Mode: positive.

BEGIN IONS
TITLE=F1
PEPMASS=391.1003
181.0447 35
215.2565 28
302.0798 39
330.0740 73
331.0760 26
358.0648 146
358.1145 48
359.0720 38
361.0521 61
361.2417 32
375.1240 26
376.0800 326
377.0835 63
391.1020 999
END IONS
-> Best ion formula, uncertain: C19H19O9+. (p = 0.68). Retention 9.2 min.
Fragment ions: m/z 359.0720 C18H15O8+ (CH4O lost) | m/z 361.0521 C17H13O9+ (C2H6 lost) | m/z 391.1020 C19H19O9+ (precursor)

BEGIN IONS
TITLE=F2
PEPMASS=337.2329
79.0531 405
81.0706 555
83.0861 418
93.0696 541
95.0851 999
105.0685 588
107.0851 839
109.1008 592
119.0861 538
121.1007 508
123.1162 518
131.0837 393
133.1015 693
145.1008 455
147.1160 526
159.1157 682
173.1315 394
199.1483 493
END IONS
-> Ion C20H33O4+, likely [M+H]+ of C20H32O4; structure open. (p = 0.85). Retention 11.7 min.
Fragment ions: m/z 79.0531 C6H7+ | m/z 81.0706 C6H9+ | m/z 83.0861 C6H11+ | m/z 93.0696 C7H9+ | m/z 95.0851 C7H11+ | m/z 105.0685 C8H9+ | m/z 107.0851 C8H11+ | m/z 109.1008 C8H13+ | m/z 119.0861 C9H11+ | m/z 121.1007 C9H13+ | m/z 123.1162 C9H15+ | m/z 131.0837 C10H11+ | m/z 133.1015 C10H13+ | m/z 145.1008 C11H13+ | m/z 147.1160 C11H15+ | m/z 159.1157 C12H15+ | m/z 173.1315 C13H17+

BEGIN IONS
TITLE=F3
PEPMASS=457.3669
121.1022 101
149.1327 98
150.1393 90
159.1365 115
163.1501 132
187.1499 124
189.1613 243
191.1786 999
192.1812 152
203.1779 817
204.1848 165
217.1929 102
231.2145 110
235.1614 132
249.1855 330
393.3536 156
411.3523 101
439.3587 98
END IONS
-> Tentatively Oleanolic acid, CC1(C)CCC2(C(=O)O)CCC3(C)C(=CCC4C5(C)CCC(O)C(C)(C)C5CCC43C)C2C1 or a related isomer (C30H48O3, [M+H]+). Class: Prenol lipids. (p = 0.66). Retention 19.0 min.
Fragment ions: m/z 121.1022 C9H13+ | m/z 149.1327 C11H17+ | m/z 159.1365 C9H19O2+ | m/z 187.1499 C14H19+ | m/z 191.1786 C14H23+ | m/z 203.1779 C15H23+ | m/z 217.1929 C16H25+ | m/z 249.1855 C16H25O2+ | m/z 393.3536 C29H45+ (CH2O2 + H2O lost) | m/z 439.3587 C30H47O2+ (H2O lost)
Possible structures for C30H48O3 [M+H]+ (probability): Oleanolic acid, CC1(C)CCC2(C(=O)O)CCC3(C)C(=CCC4C5(C)CCC(O)C(C)(C)C5CCC43C)C2C1 (20%) | Ursolic acid, CC1CCC2(C(=O)O)CCC3(C)C(=CCC4C5(C)CCC(O)C(C)(C)C5CCC43C)C2C1C (12%) | Katonic acid, CC1(C(=O)O)CCC2(C)CCC3(C)C(=CCC4C5(C)CCC(O)C(C)(C)C5CCC43C)C2C1 (7%) | Ursolic acid (Malol), CC1CC(C(=O)O)C2CCC3(C)C(=CCC4C5(C)CCC(O)C(C)(C)C5CCC43C)C2C1C (5%) | Oleanolic Acid (Caryophyllin), CC1(C)CC(C(=O)O)C2CCC3(C)C(=CCC4C5(C)CCC(O)C(C)(C)C5CCC43C)C2C1 (5%) | none of these (51%)

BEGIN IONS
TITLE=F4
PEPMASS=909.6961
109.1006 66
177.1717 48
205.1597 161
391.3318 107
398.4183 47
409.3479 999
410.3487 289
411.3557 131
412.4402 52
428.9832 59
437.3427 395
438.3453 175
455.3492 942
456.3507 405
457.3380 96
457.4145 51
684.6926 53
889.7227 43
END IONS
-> Ion formula C60H93O6+; adduct and structure open. A better scan would help confirm this. (p = 0.92). Retention 20.9 min.
Fragment ions: m/z 109.1006 C8H13+ | m/z 205.1597 C14H21O+ | m/z 391.3318 C29H43+ | m/z 409.3479 C29H45O+ | m/z 437.3427 C30H45O2+ | m/z 455.3492 C30H47O3+

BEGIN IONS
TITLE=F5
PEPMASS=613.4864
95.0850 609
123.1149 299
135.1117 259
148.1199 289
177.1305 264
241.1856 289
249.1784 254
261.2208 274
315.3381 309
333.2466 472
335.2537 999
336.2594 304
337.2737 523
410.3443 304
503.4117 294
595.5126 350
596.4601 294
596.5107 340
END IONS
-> Best ion formula, uncertain: C39H65O5+. Retention 24.8 min.

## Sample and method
Instrument: micrOTOF-Q II
Run type: pooled QC
Data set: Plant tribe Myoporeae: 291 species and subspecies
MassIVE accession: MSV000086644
